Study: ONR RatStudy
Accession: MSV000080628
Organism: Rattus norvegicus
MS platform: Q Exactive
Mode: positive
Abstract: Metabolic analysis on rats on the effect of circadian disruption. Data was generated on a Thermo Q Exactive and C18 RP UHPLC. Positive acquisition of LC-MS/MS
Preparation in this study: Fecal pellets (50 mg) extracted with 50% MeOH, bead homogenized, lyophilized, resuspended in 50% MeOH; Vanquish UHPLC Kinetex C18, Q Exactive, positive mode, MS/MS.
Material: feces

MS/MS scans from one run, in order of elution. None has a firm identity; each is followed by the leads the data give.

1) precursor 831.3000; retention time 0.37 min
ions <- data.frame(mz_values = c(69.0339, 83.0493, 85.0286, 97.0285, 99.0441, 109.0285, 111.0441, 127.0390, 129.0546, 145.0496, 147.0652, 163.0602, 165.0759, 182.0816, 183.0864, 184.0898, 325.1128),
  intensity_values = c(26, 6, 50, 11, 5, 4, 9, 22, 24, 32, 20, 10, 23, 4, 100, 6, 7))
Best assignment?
Likely formula C30H54O26 ([M+H]+, ion C30H55O26+).
Assigned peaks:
  69.0339 C4H5O+
  83.0493 C5H7O+
  85.0286 C4H5O2+
  97.0285 C5H5O2+
  99.0441 C5H7O2+
  109.0285 C6H5O2+
  111.0441 C6H7O2+
  127.0390 C6H7O3+
  129.0546 C6H9O3+
  145.0496 C6H9O4+
  147.0652 C6H11O4+
  163.0602 C6H11O5+
  165.0759 C6H13O5+
  183.0864 C6H15O6+
  325.1128 C12H21O10+

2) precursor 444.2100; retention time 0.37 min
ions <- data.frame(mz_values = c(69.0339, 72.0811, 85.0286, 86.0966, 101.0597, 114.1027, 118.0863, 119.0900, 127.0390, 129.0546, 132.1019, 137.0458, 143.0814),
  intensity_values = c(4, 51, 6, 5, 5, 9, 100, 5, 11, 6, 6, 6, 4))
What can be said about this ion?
Fragments with one fitting formula: 118.0863 C5H12NO2+, 85.0286 C4H5O2+, 72.0811 C4H10N+.

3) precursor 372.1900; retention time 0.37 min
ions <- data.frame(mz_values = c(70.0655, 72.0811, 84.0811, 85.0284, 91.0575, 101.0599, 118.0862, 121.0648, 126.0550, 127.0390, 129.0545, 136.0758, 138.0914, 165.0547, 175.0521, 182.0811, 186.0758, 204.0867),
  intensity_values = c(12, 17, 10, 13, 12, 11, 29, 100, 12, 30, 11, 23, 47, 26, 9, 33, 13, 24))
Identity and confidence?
Fragments with one fitting formula: 118.0862 C5H12NO2+, 85.0284 C4H5O2+, 84.0811 C5H10N+, 72.0811 C4H10N+, 70.0655 C4H8N+.

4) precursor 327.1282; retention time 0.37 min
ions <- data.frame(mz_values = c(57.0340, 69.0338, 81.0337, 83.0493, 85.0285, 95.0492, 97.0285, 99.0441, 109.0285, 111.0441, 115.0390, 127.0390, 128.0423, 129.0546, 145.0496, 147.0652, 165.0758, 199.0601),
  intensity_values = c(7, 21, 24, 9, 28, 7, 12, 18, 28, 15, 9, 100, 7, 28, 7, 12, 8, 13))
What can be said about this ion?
Ion formula C12H23O10+; adduct and structure open.
Assigned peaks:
  57.0340 C3H5O+
  69.0338 C4H5O+
  81.0337 C5H5O+
  83.0493 C5H7O+
  85.0285 C4H5O2+
  95.0492 C6H7O+
  97.0285 C5H5O2+
  99.0441 C5H7O2+
  109.0285 C6H5O2+
  111.0441 C6H7O2+
  115.0390 C5H7O3+
  127.0390 C6H7O3+
  129.0546 C6H9O3+
  145.0496 C6H9O4+
  147.0652 C6H11O4+
  165.0758 C6H13O5+
  199.0601 C9H11O5+
Chance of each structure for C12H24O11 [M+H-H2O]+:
  maltitol, OCC(O)C(O)C(OC1OC(CO)C(O)C(O)C1O)C(O)CO, p=28%
  alpha-Galf-(1->2)-Gal-OH, OCC(O)C(O)C(O)C(CO)OC1OC(C(O)CO)C(O)C1O, p=3%
  something else, p=69%

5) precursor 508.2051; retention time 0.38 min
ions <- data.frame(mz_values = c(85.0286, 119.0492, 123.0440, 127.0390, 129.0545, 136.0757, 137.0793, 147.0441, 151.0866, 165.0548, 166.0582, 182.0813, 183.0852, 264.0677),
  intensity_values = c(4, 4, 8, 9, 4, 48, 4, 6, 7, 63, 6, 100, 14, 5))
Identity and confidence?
Ion formula probably C18H36NO15+. The selected precursor is its M+2 isotope peak.

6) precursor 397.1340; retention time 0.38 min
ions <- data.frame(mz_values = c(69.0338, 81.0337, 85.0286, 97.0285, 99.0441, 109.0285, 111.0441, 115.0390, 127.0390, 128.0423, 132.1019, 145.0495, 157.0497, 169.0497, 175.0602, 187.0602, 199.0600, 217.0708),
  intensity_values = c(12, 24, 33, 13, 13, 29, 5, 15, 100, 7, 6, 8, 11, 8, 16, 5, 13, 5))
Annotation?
Likely formula C15H24O12 ([M+H]+, ion C15H25O12+).
Assigned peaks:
  69.0338 C4H5O+
  81.0337 C5H5O+
  85.0286 C4H5O2+
  97.0285 C5H5O2+
  99.0441 C5H7O2+
  109.0285 C6H5O2+
  111.0441 C6H7O2+
  115.0390 C5H7O3+
  127.0390 C6H7O3+
  145.0495 C6H9O4+
  157.0497 C7H9O4+
  169.0497 C8H9O4+
  175.0602 C7H11O5+
  187.0602 C8H11O5+
  199.0600 C9H11O5+
  217.0708 C9H13O6+

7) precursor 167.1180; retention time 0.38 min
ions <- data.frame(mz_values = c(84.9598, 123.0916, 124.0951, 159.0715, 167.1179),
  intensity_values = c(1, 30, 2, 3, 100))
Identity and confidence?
Ion formula probably C9H15N2O+.
Assigned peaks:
  123.0916 C7H11N2+ (C2H4O lost)
  167.1179 precursor

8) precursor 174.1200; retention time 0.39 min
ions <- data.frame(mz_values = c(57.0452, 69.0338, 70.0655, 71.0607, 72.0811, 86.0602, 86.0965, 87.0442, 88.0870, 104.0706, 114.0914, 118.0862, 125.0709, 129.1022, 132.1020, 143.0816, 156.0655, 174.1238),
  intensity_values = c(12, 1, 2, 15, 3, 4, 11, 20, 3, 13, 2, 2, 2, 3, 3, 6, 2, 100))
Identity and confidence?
No annotation.

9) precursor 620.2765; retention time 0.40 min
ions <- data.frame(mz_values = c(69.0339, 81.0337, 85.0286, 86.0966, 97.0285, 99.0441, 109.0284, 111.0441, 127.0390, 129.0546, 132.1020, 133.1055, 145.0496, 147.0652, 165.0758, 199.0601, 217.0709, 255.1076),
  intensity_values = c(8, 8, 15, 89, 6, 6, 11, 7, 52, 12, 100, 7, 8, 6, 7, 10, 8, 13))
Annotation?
Ion formula probably C24H46NO17+.
Assigned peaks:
  69.0339 C4H5O+
  81.0337 C5H5O+
  85.0286 C4H5O2+
  86.0966 C5H12N+
  97.0285 C5H5O2+
  99.0441 C5H7O2+
  109.0284 C6H5O2+
  111.0441 C6H7O2+
  127.0390 C6H7O3+
  129.0546 C6H9O3+
  132.1020 C6H14NO2+
  145.0496 C6H9O4+
  147.0652 C6H11O4+
  165.0758 C6H13O5+
  199.0601 C9H11O5+
  217.0709 C9H13O6+
  255.1076 C9H19O8+

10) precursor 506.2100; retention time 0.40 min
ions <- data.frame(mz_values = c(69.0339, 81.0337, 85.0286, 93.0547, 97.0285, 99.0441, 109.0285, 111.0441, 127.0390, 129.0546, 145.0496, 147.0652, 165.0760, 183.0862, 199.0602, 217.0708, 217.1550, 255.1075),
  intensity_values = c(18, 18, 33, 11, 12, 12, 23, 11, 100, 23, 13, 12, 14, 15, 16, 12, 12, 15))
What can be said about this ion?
Ion formula probably C18H36NO15+.
Assigned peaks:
  69.0339 C4H5O+
  81.0337 C5H5O+
  85.0286 C4H5O2+
  93.0547 C3H9O3+
  97.0285 C5H5O2+
  99.0441 C5H7O2+
  109.0285 C6H5O2+
  111.0441 C6H7O2+
  127.0390 C6H7O3+
  129.0546 C6H9O3+
  145.0496 C6H9O4+
  147.0652 C6H11O4+
  165.0760 C6H13O5+
  183.0862 C6H15O6+
  199.0602 C9H11O5+
  217.0708 C9H13O6+
  255.1075 C9H19O8+

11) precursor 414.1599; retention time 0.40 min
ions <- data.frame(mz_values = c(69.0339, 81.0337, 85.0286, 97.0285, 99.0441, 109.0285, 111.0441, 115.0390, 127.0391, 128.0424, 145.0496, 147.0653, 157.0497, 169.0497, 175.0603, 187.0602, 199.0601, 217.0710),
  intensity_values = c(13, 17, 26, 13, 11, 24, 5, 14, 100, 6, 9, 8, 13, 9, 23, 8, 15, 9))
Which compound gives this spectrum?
Likely formula C15H24O12 ([M+NH4]+, ion C15H28NO12+).
Assigned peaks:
  69.0339 C4H5O+
  81.0337 C5H5O+
  85.0286 C4H5O2+
  97.0285 C5H5O2+
  99.0441 C5H7O2+
  109.0285 C6H5O2+
  111.0441 C6H7O2+
  115.0390 C5H7O3+
  127.0391 C6H7O3+
  145.0496 C6H9O4+
  147.0653 C6H11O4+
  157.0497 C7H9O4+
  169.0497 C8H9O4+
  175.0603 C7H11O5+
  187.0602 C8H11O5+
  199.0601 C9H11O5+
  217.0710 C9H13O6+

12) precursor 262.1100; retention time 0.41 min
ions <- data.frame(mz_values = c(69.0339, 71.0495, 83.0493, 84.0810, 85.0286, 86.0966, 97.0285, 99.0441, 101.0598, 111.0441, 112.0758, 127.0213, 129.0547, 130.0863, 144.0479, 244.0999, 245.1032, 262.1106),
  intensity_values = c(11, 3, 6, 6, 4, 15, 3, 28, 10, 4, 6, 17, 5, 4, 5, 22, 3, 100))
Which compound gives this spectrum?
Ion formula probably C11H20NO4S+.
Assigned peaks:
  69.0339 C4H5O+
  71.0495 C4H7O+
  83.0493 C5H7O+
  84.0810 C5H10N+
  85.0286 C4H5O2+
  86.0966 C5H12N+
  97.0285 C5H5O2+
  99.0441 C5H7O2+
  101.0598 C5H9O2+
  111.0441 C6H7O2+
  112.0758 C6H10NO+
  127.0213 C6H7OS+
  129.0547 C6H9O3+
  130.0863 C6H12NO2+
  144.0479 C6H10NOS+
  244.0999 C11H18NO3S+ (H2O lost)
  262.1106 precursor

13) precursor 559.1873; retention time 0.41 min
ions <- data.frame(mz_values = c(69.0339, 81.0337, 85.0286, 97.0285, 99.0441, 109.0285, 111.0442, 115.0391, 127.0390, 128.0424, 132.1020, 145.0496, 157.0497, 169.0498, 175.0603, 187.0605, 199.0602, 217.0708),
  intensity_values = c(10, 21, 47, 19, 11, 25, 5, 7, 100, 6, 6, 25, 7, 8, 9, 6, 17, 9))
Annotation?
Likely formula C21H34O17 ([M+H]+, ion C21H35O17+).
Assigned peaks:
  69.0339 C4H5O+
  81.0337 C5H5O+
  85.0286 C4H5O2+
  97.0285 C5H5O2+
  99.0441 C5H7O2+
  109.0285 C6H5O2+
  111.0442 C6H7O2+
  115.0391 C5H7O3+
  127.0390 C6H7O3+
  145.0496 C6H9O4+
  157.0497 C7H9O4+
  169.0498 C8H9O4+
  175.0603 C7H11O5+
  187.0605 C8H11O5+
  199.0602 C9H11O5+
  217.0708 C9H13O6+

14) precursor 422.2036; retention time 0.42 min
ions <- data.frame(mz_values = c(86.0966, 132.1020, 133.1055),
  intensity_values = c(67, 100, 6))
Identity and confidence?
Fragments with one fitting formula: 86.0966 C5H12N+. Candidate ion formulas, none certain: C18H32NO10+ (82% of fragment height).

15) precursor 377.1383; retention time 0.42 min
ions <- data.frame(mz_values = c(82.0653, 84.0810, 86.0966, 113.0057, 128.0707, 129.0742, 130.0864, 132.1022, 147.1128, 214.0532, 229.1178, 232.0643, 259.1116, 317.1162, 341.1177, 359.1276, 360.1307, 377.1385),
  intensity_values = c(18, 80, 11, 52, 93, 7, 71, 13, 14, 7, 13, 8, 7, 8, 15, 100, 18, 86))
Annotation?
Mass differences fit H2O to 359.1276, 2 H2O to 341.1177. Fragments with one fitting formula: 147.1128 C6H15N2O2+, 86.0966 C5H12N+, 84.0810 C5H10N+, 82.0653 C5H8N+. Candidate ion formulas, none certain: C15H25N2O7S+ (95% of fragment height).
